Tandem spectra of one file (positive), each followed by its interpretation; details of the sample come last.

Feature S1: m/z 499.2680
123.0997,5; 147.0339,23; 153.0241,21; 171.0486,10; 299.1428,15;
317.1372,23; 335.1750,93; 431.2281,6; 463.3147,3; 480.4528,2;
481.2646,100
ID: The ion is C29H39O7+. A better scan would help confirm this. Much of the strong signal is not assigned to this ion. RT 389 s.

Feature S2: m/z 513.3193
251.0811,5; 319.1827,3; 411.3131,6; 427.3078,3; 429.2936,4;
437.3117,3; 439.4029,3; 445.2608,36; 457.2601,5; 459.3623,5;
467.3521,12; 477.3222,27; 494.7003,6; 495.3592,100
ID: The ion is C31H45O6+. A better scan would help confirm this. Much of the strong signal is not assigned to this ion. RT 390 s.

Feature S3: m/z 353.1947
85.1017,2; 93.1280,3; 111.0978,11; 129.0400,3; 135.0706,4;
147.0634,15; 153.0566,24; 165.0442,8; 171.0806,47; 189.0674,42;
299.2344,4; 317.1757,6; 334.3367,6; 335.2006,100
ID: The ion is C19H29O6+. A better scan would help confirm this. Much of the strong signal is not assigned to this ion. RT 391 s.

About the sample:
Source given for the study: soil microbial community
Instrument: LTQ Orbitrap Velos Pro
Preparation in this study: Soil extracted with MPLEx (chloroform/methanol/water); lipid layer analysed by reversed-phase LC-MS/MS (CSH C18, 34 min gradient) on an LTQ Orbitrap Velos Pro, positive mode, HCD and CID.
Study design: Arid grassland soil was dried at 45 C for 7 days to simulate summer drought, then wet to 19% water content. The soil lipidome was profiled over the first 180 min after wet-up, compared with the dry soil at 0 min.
This injection: time: 0 min after wet-up; method: LC-MS/MS positive mode, reversed-phase lipidomics; treatment: dry soil, no rewetting; material: arid grassland soil
Data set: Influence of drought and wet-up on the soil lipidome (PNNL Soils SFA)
